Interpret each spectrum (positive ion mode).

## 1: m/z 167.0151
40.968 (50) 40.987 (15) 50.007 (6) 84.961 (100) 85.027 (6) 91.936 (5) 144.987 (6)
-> Likely inorganic or metal-containing ion. This scan alone may not settle the call. RT 2.5 min.

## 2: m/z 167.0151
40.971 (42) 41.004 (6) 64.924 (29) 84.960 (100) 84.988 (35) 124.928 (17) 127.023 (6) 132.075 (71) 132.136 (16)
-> Likely inorganic or metal-containing ion. This scan alone may not settle the call. RT 2.1 min.

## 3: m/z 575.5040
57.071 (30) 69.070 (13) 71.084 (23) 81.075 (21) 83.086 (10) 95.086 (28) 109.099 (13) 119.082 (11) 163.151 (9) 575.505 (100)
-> Best ion formula, uncertain: C37H67O4+. This spectrum alone may not be enough to confirm it. RT 4.5 min.

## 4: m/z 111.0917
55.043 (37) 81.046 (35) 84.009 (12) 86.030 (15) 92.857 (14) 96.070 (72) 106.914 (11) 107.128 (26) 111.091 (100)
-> Best ion formula, uncertain: C6H11N2+. This scan alone may not settle the call. RT 4.1 min.

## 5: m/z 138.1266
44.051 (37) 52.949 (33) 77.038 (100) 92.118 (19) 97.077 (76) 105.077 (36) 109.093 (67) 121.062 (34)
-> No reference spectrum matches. No formula scored well. RT 4.4 min.

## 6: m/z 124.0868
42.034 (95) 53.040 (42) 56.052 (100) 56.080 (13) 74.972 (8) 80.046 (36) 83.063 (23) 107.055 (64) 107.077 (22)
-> Ion formula C6H10N3+; adduct and structure open. This scan alone may not settle the call. Some main peaks are unassigned, so the spectrum may be mixed. RT 2.7 min.

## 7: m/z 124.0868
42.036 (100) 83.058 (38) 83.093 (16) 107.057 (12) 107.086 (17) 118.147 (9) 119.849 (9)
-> Ion formula C6H10N3+; adduct and structure open. This scan alone may not settle the call. Some main peaks are unassigned, so the spectrum may be mixed. RT 2.3 min.

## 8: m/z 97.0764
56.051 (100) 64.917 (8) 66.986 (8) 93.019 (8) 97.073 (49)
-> Ion formula C5H9N2+; adduct and structure open. This scan alone may not settle the call. Some main peaks are unassigned, so the spectrum may be mixed. RT 3.0 min.

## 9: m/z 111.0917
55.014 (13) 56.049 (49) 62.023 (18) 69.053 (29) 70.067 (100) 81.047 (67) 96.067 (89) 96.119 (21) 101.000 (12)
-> Ion formula C6H11N2+; adduct and structure open. This scan alone may not settle the call. Some main peaks are unassigned, so the spectrum may be mixed. RT 2.8 min.

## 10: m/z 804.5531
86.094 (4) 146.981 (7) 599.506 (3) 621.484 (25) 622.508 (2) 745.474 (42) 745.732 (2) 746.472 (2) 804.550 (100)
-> C44H80NNaO8P+; most likely C44H80NO8P as [M+Na]+. No structure assigned. Class: Glycerophospholipids. RT 4.7 min.
Peak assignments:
  599.506 = C39H67O4+
  745.474 = C41H71NaO8P+
  746.472 = C40H70NNaO8P+
  804.550 = precursor

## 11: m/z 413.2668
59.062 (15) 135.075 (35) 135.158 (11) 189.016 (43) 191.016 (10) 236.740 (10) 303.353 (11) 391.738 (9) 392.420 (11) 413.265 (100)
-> C24H38NaO4+; most likely C24H38O4 as [M+Na]+. No structure assigned. RT 3.3 min.

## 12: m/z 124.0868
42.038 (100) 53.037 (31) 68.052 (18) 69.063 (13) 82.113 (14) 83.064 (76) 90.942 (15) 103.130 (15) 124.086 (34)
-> Ion formula C6H10N3+; adduct and structure open. Some main peaks are unassigned, so the spectrum may be mixed. RT 2.4 min.

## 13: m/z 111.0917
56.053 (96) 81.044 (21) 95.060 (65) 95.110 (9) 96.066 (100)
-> Ion formula C6H11N2+; adduct and structure open. Some main peaks are unassigned, so the spectrum may be mixed. RT 3.3 min.

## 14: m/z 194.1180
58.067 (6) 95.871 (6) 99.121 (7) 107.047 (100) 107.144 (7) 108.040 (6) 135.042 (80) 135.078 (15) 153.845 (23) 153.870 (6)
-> Ion formula C11H16NO2+; adduct and structure open. This scan alone may not settle the call. Some main peaks are unassigned, so the spectrum may be mixed. RT 2.1 min.

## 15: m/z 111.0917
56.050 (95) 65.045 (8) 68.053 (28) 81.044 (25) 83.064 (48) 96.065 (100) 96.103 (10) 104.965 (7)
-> Ion formula C6H11N2+; adduct and structure open. This scan alone may not settle the call. Some main peaks are unassigned, so the spectrum may be mixed. RT 3.6 min.

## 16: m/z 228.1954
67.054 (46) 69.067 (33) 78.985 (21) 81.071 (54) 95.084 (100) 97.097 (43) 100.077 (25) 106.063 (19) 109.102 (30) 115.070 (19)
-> Ion formula C13H26NO2+; adduct and structure open. Some main peaks are unassigned, so the spectrum may be mixed. RT 3.1 min.

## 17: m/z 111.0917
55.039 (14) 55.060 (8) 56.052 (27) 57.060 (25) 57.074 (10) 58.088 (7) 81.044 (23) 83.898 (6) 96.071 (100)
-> Ion formula C6H11N2+; adduct and structure open. This scan alone may not settle the call. Some main peaks are unassigned, so the spectrum may be mixed. RT 3.4 min.

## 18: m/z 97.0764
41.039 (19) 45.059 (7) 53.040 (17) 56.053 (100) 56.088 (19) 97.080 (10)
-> Ion formula C5H9N2+; adduct and structure open. This scan alone may not settle the call. Some main peaks are unassigned, so the spectrum may be mixed. RT 2.8 min.

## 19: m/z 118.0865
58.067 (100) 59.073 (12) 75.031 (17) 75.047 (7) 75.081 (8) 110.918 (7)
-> Ion formula C5H12NO2+; adduct and structure open. Some main peaks are unassigned, so the spectrum may be mixed. RT 2.6 min.

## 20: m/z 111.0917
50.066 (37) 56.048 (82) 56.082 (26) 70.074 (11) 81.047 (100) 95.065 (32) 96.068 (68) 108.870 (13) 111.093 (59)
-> Ion formula C6H11N2+; adduct and structure open. Some main peaks are unassigned, so the spectrum may be mixed. RT 4.4 min.

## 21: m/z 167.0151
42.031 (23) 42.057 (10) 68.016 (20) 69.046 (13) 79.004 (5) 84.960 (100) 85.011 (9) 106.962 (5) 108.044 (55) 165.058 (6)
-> Likely inorganic or metal-containing ion. This scan alone may not settle the call. RT 2.3 min.

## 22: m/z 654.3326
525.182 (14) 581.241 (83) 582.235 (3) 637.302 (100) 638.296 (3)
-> Best ion formula, uncertain: C33H54NO8P2+. RT 2.6 min.
Structure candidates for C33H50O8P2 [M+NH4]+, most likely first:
  CC(C)(C)c1ccc(OP2(=O)OCC3(CO2)COP(=O)(Oc2ccc(C(C)(C)C)cc2C(C)(C)C)OC3)c(C(C)(C)C)c1 0.33
  not listed 0.67
Peak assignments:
  525.182 = C25H35O8P2+
  581.241 = C29H43O8P2+
  637.302 = C33H51O8P2+

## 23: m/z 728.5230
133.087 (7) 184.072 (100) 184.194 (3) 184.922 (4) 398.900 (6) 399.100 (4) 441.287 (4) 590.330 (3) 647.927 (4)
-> Best ion formula, uncertain: C40H75NO8P+. This scan alone may not settle the call. RT 4.3 min.

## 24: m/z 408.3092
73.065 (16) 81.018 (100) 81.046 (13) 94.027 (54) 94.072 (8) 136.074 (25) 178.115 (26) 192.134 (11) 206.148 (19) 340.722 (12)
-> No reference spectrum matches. No formula scored well. Small ions: 81.046 C4H5N2+. RT 3.1 min.

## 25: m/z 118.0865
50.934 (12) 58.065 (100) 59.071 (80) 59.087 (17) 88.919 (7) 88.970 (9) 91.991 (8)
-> Ion formula C5H12NO2+; adduct and structure open. RT 2.3 min.

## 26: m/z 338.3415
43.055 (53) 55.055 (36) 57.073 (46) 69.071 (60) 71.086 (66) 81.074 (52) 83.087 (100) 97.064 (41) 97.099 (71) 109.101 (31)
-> Ion formula C22H44NO+; adduct and structure open. This scan alone may not settle the call. RT 3.7 min.

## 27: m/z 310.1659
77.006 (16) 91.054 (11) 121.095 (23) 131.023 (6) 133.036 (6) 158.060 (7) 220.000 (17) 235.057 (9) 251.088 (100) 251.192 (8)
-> Best ion formula, uncertain: C16H24NO5+. Some main peaks are unassigned, so the spectrum may be mixed. RT 2.1 min.

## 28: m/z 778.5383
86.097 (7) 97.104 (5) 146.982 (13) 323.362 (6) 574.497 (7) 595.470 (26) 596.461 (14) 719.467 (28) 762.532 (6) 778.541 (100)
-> C42H78NNaO8P+; most likely C42H78NO8P as [M+Na]+. No structure assigned. RT 4.7 min.
Peak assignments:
  86.097 = C5H12N+
  146.982 = C2H5NaO4P+
  719.467 = C39H69NaO8P+
  778.541 = precursor

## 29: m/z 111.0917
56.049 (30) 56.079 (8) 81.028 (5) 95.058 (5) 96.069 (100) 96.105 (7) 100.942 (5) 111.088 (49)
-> Ion formula C6H11N2+; adduct and structure open. This scan alone may not settle the call. RT 4.3 min.

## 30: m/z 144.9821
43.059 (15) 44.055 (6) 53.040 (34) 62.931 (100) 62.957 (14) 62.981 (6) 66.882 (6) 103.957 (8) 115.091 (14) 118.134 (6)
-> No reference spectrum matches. No formula scored well. RT 3.0 min.

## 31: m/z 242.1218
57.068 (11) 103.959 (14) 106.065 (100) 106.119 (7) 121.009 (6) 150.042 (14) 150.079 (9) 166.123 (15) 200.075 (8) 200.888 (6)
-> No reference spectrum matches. Formula candidates: C12H20NO2S+ 0.09. Small ions: 106.065 C7H8N+. RT 4.0 min.

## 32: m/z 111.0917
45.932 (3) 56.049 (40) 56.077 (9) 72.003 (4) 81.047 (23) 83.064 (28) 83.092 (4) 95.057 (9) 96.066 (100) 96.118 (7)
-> Ion formula C6H11N2+; adduct and structure open. This scan alone may not settle the call. Some main peaks are unassigned, so the spectrum may be mixed. RT 3.1 min.

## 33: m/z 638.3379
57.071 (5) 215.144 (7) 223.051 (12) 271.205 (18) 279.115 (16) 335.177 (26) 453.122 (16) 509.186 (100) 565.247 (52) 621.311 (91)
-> Best ion formula, uncertain: C33H54NO7P2+. RT 3.6 min.
Structure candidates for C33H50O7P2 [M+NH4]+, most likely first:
  CC(C)(C)c1ccc(OP2OCC3(CO2)COP(=O)(Oc2ccc(C(C)(C)C)cc2C(C)(C)C)OC3)c(C(C)(C)C)c1 0.39
  not listed 0.61
Peak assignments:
  57.071 = C4H9+
  215.144 = C15H19O+
  223.051 = C11H12O3P+
  271.205 = C19H27O+
  279.115 = C15H20O3P+
  453.122 = C21H27O7P2+
  509.186 = C25H35O7P2+
  565.247 = C29H43O7P2+
  621.311 = C33H51O7P2+

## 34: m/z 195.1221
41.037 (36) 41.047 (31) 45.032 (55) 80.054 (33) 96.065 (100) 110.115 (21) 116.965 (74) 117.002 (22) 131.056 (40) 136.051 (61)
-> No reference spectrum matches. No formula scored well. RT 2.6 min.

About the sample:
Sample origin: Arabidopsis thaliana
This injection: genotype: transgenic line 111 (introduced gene); method: Q-TOF positive MS/MS
Study: Metabolomics Workbench ST000320 - GNPS - Single treatment gene impact on Arabidopsis metabolites
Accession: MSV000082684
